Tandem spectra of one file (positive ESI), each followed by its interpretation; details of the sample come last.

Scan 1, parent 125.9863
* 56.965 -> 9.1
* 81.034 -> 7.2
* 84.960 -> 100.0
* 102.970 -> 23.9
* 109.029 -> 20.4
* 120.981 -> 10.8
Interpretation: Reads as calcium adduct ion (CaC3H4NO2+). (p = 0.65). Retention 0.6 min.

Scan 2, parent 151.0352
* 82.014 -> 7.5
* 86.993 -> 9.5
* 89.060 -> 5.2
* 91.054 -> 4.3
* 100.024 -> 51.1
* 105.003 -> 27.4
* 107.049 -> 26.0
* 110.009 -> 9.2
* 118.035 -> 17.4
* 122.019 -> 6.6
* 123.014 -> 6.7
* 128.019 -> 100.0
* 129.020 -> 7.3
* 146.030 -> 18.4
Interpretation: Reads as magnesium adduct ion (MgC5H7N2O2+). (p = 0.79). Retention 0.6 min.

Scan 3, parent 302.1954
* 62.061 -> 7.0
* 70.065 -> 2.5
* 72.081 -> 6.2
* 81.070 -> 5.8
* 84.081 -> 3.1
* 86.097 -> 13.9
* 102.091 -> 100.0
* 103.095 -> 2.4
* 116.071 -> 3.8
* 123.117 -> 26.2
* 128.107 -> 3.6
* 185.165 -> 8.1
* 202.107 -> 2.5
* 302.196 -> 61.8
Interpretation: Likely formula C15H27NO5 ([M+H]+, ion C15H28NO5+). (p = 0.70). Retention 0.6 min.
Peak assignments: 62.061 C2H8NO+ | 72.081 C4H10N+ | 81.070 C6H9+ | 86.097 C5H12N+ | 102.091 C5H12NO+ | 123.117 C9H15+ | 302.196 C15H28NO5+ (precursor)
Possible structures for C15H27NO5 [M+H]+ (probability): CC1(C)CC(OC(=O)CCC(=O)O)CC(C)(C)N1CCO: 18% | CCON1C(C)(C)CC(OC(=O)CCC(=O)O)CC1(C)C: 5% | other: 77%

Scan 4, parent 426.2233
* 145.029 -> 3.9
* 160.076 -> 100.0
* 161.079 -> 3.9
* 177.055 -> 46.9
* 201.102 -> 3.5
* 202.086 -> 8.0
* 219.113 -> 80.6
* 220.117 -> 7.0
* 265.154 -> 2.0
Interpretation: Formula candidates: C20H32N3O7+, score 0.26. Retention 0.6 min.

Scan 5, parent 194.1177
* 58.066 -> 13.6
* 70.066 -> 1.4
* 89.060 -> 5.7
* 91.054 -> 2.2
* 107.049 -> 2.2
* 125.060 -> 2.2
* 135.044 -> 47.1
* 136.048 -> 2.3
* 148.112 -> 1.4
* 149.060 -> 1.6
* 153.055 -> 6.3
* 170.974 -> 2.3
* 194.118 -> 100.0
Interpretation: Likely formula C11H16NO2 ([M]+, ion C11H16NO2+). (p = 0.84). Retention 0.6 min.
Peak assignments: 58.066 C3H8N+ | 91.054 C7H7+ | 107.049 C7H7O+ | 125.060 C7H9O2+ | 135.044 C8H7O2+ | 194.118 C11H16NO2+ (precursor)
Possible structures for C11H16NO2 [M]+ (probability): (4-carboxyphenyl)methyl-trimethylazanium, C[N+](C)(C)Cc1ccc(C(=O)O)cc1: 57% | (3-carboxyphenyl)methyl-trimethylazanium, C[N+](C)(C)Cc1cccc(C(=O)O)c1: 6% | other: 37%

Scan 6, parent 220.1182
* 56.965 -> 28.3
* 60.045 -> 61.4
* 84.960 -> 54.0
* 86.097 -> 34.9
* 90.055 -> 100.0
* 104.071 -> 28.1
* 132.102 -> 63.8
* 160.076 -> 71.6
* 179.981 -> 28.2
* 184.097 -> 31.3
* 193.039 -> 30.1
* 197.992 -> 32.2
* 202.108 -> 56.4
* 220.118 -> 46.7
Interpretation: Ion formula C9H18NO5+; adduct and structure open. Retention 0.7 min.

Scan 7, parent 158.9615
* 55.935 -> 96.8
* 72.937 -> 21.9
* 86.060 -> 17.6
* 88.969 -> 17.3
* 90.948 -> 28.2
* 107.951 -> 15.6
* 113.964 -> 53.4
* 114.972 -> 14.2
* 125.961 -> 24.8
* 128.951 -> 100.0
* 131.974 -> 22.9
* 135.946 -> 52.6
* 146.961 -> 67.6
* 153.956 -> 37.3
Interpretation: Reads as inorganic or metal-containing ion. (p = 0.80). Retention 0.7 min.

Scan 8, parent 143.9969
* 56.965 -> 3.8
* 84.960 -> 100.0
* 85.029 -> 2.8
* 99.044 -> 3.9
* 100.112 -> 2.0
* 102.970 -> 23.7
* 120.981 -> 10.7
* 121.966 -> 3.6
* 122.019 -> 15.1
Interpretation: Reads as inorganic or metal-containing ion. (p = 0.80). Retention 0.7 min.

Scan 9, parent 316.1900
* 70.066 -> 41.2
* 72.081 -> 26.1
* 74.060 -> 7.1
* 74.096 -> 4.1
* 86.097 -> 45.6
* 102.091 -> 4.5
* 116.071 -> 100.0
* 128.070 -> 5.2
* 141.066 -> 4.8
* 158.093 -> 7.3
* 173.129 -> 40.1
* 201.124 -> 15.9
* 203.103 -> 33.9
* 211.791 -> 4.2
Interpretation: Formula candidates: C19H26NO3+, score 0.35. By mass alone: 116.071 C5H10NO2+, 86.097 C5H12N+, 74.060 C3H8NO+, 72.081 C4H10N+, 70.066 C4H8N+. Retention 0.7 min.

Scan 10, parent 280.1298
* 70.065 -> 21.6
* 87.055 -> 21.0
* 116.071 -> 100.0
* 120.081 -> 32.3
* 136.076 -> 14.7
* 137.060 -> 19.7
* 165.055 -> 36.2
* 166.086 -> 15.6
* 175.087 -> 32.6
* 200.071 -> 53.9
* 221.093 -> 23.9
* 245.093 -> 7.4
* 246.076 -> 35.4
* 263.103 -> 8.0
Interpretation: [M+H]+ of C13H17N3O4; a weak lead is asparaginyl-phenylalanine, NC(=O)CC(N)C(=O)NC(Cc1ccccc1)C(=O)O or something close to it. (p = 0.55). Retention 0.8 min.
Peak assignments: 70.065 C4H8N+ | 87.055 C3H7N2O+ | 116.071 C5H10NO2+ | 120.081 C8H10N+ | 136.076 C8H10NO+ | 137.060 C8H9O2+ | 165.055 C9H9O3+ | 166.086 C9H12NO2+ | 175.087 C10H11N2O+ | 200.071 C12H10NO2+ | 221.093 C11H13N2O3+ | 245.093 C13H13N2O3+ | 263.103 C13H15N2O4+
Possible structures for C13H17N3O4 [M+H]+ (probability): asparaginyl-phenylalanine, NC(=O)CC(N)C(=O)NC(Cc1ccccc1)C(=O)O: 55% | other: 45%

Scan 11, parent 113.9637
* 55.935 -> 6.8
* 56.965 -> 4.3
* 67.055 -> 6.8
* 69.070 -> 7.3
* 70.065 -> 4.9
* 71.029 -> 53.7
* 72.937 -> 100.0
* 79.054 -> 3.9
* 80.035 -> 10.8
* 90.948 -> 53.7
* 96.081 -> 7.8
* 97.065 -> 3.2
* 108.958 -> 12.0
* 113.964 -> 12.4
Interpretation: Reads as iron adduct ion (FeC2H4NO+). (p = 0.97). Retention 0.8 min.

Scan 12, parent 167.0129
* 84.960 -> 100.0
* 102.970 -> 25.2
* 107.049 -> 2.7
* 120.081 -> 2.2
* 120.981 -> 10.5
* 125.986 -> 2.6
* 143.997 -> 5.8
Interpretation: Reads as inorganic or metal-containing ion. (p = 0.80). Retention 0.8 min.

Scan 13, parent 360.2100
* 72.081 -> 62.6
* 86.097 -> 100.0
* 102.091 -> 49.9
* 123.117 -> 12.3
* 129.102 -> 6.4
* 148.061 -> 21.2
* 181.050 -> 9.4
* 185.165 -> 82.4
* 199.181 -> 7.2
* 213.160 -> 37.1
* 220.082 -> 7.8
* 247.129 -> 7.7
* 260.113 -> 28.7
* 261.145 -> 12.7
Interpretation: By mass alone: 123.117 C9H15+, 86.097 C5H12N+, 72.081 C4H10N+. Retention 0.8 min.

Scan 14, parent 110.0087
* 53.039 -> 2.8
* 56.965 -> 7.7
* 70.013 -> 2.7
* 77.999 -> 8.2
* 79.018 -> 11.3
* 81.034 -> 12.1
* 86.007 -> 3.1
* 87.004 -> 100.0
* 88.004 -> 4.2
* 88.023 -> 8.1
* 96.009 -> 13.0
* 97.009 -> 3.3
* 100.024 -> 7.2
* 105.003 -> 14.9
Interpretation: Reads as magnesium adduct ion (MgC3H4NO2+). (p = 0.94). Retention 0.8 min.

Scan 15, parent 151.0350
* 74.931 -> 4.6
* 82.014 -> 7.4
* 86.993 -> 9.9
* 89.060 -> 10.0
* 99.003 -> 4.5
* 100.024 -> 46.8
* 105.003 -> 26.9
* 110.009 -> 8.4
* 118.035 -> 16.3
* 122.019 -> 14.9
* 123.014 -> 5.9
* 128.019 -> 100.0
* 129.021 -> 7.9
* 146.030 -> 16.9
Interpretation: Reads as magnesium adduct ion (MgC5H7N2O2+). (p = 0.79). Retention 0.8 min.

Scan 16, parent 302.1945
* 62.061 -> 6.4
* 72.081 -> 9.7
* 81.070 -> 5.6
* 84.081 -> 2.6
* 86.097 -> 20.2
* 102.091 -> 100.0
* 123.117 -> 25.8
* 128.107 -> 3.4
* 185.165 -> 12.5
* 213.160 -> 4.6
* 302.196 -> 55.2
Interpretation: Likely formula C15H27NO5 ([M+H]+, ion C15H28NO5+). (p = 0.71). Retention 0.8 min.
Peak assignments: 62.061 C2H8NO+ | 72.081 C4H10N+ | 81.070 C6H9+ | 86.097 C5H12N+ | 102.091 C5H12NO+ | 123.117 C9H15+ | 302.196 C15H28NO5+ (precursor)
Possible structures for C15H27NO5 [M+H]+ (probability): CC1(C)CC(OC(=O)CCC(=O)O)CC(C)(C)N1CCO: 18% | CCON1C(C)(C)CC(OC(=O)CCC(=O)O)CC1(C)C: 5% | other: 77%

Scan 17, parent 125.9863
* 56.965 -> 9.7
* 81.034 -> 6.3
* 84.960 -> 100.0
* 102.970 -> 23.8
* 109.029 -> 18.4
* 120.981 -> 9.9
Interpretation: Reads as calcium adduct ion (CaC3H4NO2+). (p = 0.65). Retention 0.8 min.

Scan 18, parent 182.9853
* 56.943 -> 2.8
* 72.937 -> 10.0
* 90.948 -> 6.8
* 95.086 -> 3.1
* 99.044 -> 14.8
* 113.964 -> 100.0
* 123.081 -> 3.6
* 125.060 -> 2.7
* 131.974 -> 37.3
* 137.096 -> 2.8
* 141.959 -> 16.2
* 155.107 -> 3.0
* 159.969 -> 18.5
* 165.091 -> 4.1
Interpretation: Reads as inorganic or metal-containing ion. (p = 0.80). Retention 0.8 min.

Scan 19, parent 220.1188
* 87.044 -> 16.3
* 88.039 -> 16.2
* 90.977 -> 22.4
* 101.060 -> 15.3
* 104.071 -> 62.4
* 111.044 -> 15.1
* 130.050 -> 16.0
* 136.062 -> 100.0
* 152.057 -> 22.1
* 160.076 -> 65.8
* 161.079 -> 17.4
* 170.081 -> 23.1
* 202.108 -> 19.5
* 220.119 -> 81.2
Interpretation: Ion formula probably C9H18NO5+. This scan alone may not settle the call. Retention 0.8 min.

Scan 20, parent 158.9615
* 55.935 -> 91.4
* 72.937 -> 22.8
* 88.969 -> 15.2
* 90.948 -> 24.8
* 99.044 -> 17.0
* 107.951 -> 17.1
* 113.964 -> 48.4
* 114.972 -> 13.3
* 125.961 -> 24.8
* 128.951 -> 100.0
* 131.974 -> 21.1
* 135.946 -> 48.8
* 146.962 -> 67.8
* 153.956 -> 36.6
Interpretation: Reads as inorganic or metal-containing ion. (p = 0.80). Retention 0.9 min.

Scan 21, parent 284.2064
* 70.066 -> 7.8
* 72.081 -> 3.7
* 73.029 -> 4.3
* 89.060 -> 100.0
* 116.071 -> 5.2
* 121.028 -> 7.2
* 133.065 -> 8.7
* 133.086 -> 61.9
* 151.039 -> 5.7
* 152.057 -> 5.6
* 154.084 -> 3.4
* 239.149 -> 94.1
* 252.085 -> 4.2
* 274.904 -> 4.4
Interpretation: Likely formula C12H26O6 ([M+NH4]+, ion C12H30NO6+). Likely class: Organooxygen compounds. (p = 0.89). Retention 0.9 min.
Peak assignments: 73.029 C3H5O2+ | 89.060 C4H9O2+ | 133.065 C9H9O+ | 133.086 C6H13O3+ | 239.149 C10H23O6+
Possible structures for C12H26O6 [M+NH4]+ (probability): 3,6,9,12,15-Pentaoxaheptadecan-1-ol, CCOCCOCCOCCOCCOCCO: 54% | other: 46%

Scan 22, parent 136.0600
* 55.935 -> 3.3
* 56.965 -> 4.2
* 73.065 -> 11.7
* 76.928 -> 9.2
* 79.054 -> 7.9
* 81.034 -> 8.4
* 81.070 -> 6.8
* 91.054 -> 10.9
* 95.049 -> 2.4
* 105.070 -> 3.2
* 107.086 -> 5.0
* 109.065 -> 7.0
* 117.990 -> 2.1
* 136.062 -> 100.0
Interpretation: Ion formula probably C4H10NO4+. May be an in-source fragment. Retention 0.9 min.

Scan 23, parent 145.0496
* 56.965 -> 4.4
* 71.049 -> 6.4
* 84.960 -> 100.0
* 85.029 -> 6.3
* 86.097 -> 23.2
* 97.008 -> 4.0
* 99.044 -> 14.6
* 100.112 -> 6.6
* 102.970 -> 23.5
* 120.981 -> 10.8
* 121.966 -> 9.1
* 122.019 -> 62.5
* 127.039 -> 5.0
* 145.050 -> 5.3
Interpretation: Neutral losses: CH2O2 to 99.044. By mass alone: 85.029 C4H5O2+. Retention 0.9 min.

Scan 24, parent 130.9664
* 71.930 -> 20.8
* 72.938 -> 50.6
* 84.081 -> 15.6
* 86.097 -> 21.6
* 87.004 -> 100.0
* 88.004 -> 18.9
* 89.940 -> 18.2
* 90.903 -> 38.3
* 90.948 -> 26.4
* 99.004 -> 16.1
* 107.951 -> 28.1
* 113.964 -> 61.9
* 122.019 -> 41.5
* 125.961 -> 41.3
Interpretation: Reads as iron adduct ion (FeC2H5NO2+). (p = 0.97). Retention 0.9 min.

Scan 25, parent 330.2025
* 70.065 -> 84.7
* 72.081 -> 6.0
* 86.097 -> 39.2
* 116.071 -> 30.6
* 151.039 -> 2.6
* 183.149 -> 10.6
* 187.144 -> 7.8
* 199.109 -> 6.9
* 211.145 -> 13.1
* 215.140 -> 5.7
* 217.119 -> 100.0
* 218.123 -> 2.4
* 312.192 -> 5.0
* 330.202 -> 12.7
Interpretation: [M+H]+ of C15H27N3O5; a weak lead is Ile-Pro-Thr, CCC(C)C(N)C(=O)N1CCCC1C(=O)NC(C(=O)O)C(C)O or something close to it. (p = 0.60). Retention 0.9 min.
Peak assignments: 70.065 C4H8N+ | 72.081 C4H10N+ | 86.097 C5H12N+ | 116.071 C5H10NO2+ | 183.149 C10H19N2O+ | 187.144 C9H19N2O2+ | 199.109 C9H15N2O3+ | 211.145 C11H19N2O2+ | 215.140 C10H19N2O3+ | 217.119 C9H17N2O4+ | 312.192 C15H26N3O4+ | 330.202 C15H28N3O5+ (precursor)
Possible structures for C15H27N3O5 [M+H]+ (probability): Ile-Pro-Thr, CCC(C)C(N)C(=O)N1CCCC1C(=O)NC(C(=O)O)C(C)O: 60% | Leu-Pro-Thr, CC(C)CC(N)C(=O)N1CCCC1C(=O)NC(C(=O)O)C(C)O: 12% | other: 28%

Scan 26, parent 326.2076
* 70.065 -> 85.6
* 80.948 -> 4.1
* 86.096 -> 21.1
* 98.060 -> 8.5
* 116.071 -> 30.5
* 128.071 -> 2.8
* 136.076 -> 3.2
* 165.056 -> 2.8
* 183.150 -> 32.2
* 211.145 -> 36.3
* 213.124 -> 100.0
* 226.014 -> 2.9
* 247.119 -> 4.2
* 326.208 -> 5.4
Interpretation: [M+H]+ of C16H27N3O4; a weak lead is Ile-Pro-Pro, CCC(C)C(N)C(=O)N1CCCC1C(=O)N1CCCC1C(=O)O or something close to it. (p = 0.56). Retention 0.9 min.
Peak assignments: 70.065 C4H8N+ | 86.096 C5H12N+ | 98.060 C5H8NO+ | 116.071 C5H10NO2+ | 183.150 C10H19N2O+ | 211.145 C11H19N2O2+ | 213.124 C10H17N2O3+ | 326.208 C16H28N3O4+ (precursor)
Possible structures for C16H27N3O4 [M+H]+ (probability): Ile-Pro-Pro, CCC(C)C(N)C(=O)N1CCCC1C(=O)N1CCCC1C(=O)O: 56% | Leu-Pro-Pro, CC(C)CC(N)C(=O)N1CCCC1C(=O)N1CCCC1C(=O)O: 13% | other: 31%

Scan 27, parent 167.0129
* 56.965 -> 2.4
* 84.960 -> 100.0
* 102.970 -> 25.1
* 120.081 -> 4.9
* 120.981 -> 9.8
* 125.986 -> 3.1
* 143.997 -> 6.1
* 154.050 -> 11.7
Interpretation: Reads as inorganic or metal-containing ion. (p = 0.80). Retention 1.0 min.

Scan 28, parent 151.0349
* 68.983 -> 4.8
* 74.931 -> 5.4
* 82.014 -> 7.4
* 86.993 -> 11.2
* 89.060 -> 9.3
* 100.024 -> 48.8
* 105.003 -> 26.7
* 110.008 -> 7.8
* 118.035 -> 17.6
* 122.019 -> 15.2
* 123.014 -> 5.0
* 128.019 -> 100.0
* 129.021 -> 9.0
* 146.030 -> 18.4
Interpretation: Reads as magnesium adduct ion (MgC5H7N2O2+). (p = 0.79). Retention 1.0 min.

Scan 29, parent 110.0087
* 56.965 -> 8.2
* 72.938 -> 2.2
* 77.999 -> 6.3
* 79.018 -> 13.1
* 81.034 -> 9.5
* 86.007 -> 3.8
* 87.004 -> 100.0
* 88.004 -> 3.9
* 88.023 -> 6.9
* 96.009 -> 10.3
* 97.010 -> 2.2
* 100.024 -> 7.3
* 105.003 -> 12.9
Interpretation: Reads as magnesium adduct ion (MgC3H4NO2+). (p = 0.94). Retention 1.0 min.

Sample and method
Source given for the study: environmental samples
Mass spectrometer: Q Exactive
Study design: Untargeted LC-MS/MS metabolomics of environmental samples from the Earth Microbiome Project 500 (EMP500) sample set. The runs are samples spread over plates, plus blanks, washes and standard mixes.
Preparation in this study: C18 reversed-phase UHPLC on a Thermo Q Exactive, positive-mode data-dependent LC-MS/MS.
This injection: method: C18 reversed-phase UHPLC, Q Exactive, positive mode
Dataset: EMP 500 Metabolomics
